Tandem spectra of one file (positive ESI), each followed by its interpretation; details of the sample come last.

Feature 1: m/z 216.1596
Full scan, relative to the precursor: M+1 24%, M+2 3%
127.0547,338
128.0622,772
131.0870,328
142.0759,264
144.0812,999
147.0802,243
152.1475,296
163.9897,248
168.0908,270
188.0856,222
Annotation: Tentative composition C11H22NO3+. Much of the strong signal is not assigned to this ion. Eluted at 2.9 min. CE 15.

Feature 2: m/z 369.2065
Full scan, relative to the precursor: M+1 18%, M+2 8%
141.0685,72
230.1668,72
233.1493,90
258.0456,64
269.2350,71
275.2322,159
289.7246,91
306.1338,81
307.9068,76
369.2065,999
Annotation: Unassigned. Eluted at 3.1 min. CE 15.

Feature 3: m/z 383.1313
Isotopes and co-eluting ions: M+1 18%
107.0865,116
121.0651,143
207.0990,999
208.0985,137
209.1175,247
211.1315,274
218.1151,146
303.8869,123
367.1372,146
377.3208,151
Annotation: Precursor loses C6H8O6 to 207.0990. Small ions: 107.0865 C8H11+. Eluted at 3.0 min. CE 15.

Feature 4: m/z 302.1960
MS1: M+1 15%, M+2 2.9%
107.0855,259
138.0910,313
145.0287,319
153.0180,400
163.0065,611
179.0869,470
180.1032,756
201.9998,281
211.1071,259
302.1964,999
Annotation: Small ions: 107.0855 C8H11+. Eluted at 2.7 min. CE 15.

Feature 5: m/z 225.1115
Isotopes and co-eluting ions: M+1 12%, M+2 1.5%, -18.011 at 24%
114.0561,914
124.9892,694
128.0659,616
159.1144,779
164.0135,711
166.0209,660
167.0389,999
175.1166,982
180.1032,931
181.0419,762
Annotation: No confident match or formula. Eluted at 2.6 min. CE 15.

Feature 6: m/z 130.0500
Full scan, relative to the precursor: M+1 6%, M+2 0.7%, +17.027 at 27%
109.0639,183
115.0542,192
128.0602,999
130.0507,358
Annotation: Tentative composition C5H8NO3+. This scan alone may not settle the call. Much of the strong signal is not assigned to this ion. Eluted at 2.7 min. CE 15.

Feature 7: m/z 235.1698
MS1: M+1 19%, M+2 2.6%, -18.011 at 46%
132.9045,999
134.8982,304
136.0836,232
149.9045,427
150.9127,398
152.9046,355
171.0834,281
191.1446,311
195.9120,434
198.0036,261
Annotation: Tentative composition C15H23O2+. This scan alone may not settle the call. Much of the strong signal is not assigned to this ion. Eluted at 3.2 min. CE 15.

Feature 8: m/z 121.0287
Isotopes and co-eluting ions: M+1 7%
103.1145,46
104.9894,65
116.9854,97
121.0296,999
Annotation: Tentative composition C7H5O2+. May be an in-source fragment. Eluted at 2.9 min. CE 15.

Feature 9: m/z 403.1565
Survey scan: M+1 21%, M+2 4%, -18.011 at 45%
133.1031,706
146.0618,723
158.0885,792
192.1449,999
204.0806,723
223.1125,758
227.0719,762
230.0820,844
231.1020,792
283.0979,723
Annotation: Composition C16H28NaO10+; not identified further. This scan alone may not settle the call. Much of the strong signal is not assigned to this ion. Eluted at 3.1 min. CE 15.

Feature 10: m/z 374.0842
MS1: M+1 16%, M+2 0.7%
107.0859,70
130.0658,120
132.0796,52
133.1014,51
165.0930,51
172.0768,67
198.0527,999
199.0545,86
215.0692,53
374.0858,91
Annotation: Precursor loses C6H8O6 to 198.0527. Small ions: 133.1014 C10H13+, 130.0658 C9H8N+, 107.0859 C8H11+. Eluted at 2.8 min. CE 15.

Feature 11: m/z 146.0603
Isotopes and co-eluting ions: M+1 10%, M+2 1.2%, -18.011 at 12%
101.0388,196 C8H5+ loss of CH3NO
103.0496,21
107.0856,40
115.0554,25
128.0498,999 C9H6N+ loss of H2O
129.0509,110
131.0827,29
131.0870,45
146.0612,264 C9H8NO+ (precursor)
Annotation: Composition C9H8NO+; not identified further. This scan alone may not settle the call. Estimated probability 0.96. Eluted at 2.6 min. CE 15.

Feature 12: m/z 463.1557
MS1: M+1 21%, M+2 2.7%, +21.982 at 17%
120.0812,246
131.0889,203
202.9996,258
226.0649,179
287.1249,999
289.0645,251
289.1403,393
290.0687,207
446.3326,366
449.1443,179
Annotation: Precursor loses C6H8O6 to 287.1249. Small ions: 120.0812 C8H10N+. Eluted at 3.2 min. CE 15.

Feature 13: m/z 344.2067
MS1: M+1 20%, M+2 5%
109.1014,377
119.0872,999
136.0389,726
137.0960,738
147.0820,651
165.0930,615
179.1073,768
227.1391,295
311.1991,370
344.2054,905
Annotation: Composition C17H30NO6+; not identified further. This scan alone may not settle the call. Eluted at 2.9 min. CE 15.

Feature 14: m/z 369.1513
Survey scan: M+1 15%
130.0661,101
162.9963,53
163.0065,44
193.1206,740 C10H18NaO2+
194.1244,114
199.0214,333 C6H8NaO6+
217.0321,84 C6H10NaO7+
235.1275,49
314.1483,56
369.1515,999 C16H26NaO8+ (precursor)
Annotation: Tentative composition C16H26NaO8+. Estimated probability 0.57. Eluted at 2.7 min. CE 15.

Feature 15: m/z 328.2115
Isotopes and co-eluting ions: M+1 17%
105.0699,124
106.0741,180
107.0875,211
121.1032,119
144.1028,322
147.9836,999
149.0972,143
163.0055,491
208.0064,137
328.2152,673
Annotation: Tentative composition C17H30NO5+. This spectrum alone may not be enough to confirm it. Much of the strong signal is not assigned to this ion. Eluted at 2.8 min. CE 15.

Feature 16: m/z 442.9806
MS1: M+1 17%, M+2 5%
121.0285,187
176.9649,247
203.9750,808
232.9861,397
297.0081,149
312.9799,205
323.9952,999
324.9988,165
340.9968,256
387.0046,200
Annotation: Likely metal adduct ion. Estimated probability 0.52. Eluted at 2.9 min. CE 15.

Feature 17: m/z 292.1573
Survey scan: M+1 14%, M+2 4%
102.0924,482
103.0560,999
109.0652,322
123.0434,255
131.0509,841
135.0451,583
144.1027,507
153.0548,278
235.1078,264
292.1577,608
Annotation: Small ions: 102.0924 C5H12NO+. Eluted at 2.6 min. CE 15.

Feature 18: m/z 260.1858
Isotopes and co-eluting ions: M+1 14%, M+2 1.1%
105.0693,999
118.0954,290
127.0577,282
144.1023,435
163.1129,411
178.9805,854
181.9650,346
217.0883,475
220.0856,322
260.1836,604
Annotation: No confident match or formula. Eluted at 2.8 min. CE 15.

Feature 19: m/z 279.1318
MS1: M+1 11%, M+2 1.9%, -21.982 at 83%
109.0648,733 C7H9O+
130.0504,167 C5H8NO3+
137.0600,138 C8H9O2+
151.0480,163 C5H8N2NaO2+
152.0328,185 C5H7NNaO3+
169.0590,88 C5H10N2NaO3+
201.0468,160
234.1107,101 C11H17NNaO3+ loss of CH3NO
262.1046,287 C12H17NNaO4+ loss of NH3
279.1325,999 C12H20N2NaO4+ (precursor)
Annotation: Tentative composition C12H20N2NaO4+. Another ion of the same compound would help confirm this. Estimated probability 0.81. Eluted at 3.0 min. CE 15.

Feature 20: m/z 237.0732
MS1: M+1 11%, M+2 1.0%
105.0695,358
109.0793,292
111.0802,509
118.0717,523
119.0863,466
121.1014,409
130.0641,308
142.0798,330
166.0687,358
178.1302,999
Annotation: Not annotated. Eluted at 2.8 min. CE 15.

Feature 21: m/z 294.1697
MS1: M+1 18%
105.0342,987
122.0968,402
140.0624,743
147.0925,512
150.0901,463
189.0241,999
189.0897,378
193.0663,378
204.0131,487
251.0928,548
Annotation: Tentative composition C16H24NO4+. Much of the strong signal is not assigned to this ion. Eluted at 3.1 min. CE 15.

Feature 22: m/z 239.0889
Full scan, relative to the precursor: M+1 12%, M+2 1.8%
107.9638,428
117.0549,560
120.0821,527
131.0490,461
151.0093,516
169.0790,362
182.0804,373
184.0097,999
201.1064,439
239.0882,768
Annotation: Small ions: 117.0549 C5H9O3+. Eluted at 2.6 min. CE 15.

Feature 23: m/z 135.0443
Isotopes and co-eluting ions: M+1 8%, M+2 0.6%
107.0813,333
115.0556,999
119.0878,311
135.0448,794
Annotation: Tentative composition C8H7O2+. This scan alone may not settle the call. Much of the strong signal is not assigned to this ion. Eluted at 2.7 min. CE 15.

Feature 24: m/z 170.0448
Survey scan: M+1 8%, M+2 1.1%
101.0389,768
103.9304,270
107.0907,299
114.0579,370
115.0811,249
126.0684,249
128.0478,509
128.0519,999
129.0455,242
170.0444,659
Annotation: Tentative composition C7H8NO4+. This scan alone may not settle the call. Much of the strong signal is not assigned to this ion. Eluted at 2.6 min. CE 15.

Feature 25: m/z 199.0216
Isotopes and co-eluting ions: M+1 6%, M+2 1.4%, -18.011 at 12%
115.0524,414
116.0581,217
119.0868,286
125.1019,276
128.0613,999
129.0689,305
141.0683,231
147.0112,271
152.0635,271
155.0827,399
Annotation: No annotation. Eluted at 2.8 min. CE 15.

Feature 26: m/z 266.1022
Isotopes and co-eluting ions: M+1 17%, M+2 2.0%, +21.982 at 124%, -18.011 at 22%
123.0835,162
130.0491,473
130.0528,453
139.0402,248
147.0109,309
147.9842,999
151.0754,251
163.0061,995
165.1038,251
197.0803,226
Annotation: Tentative composition C13H16NO5+. This spectrum alone may not be enough to confirm it. Eluted at 2.8 min. CE 15.

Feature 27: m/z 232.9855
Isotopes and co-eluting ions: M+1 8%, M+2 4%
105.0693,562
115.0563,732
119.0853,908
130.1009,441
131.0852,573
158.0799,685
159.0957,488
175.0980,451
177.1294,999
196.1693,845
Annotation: Unknown. Eluted at 2.8 min. CE 15.

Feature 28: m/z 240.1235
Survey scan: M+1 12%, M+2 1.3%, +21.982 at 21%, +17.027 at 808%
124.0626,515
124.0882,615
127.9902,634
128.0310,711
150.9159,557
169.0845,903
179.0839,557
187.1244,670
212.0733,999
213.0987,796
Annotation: Tentative composition C12H18NO4+. This scan alone may not settle the call. Much of the strong signal is not assigned to this ion. Eluted at 3.1 min. CE 15.

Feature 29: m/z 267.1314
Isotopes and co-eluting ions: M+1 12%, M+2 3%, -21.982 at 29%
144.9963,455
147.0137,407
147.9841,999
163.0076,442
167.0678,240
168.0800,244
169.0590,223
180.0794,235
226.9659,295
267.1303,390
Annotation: Tentative composition C11H20N2NaO4+. This scan alone may not settle the call. Much of the strong signal is not assigned to this ion. Eluted at 2.7 min. CE 15.

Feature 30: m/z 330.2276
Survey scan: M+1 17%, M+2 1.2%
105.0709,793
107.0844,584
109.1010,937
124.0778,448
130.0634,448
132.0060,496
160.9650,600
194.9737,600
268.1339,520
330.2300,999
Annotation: Tentative composition C17H32NO5+. Another ion of the same compound would help confirm this. Much of the strong signal is not assigned to this ion. Eluted at 2.9 min. CE 15.

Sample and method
Acquired on: Waters SYNAPT G2-S
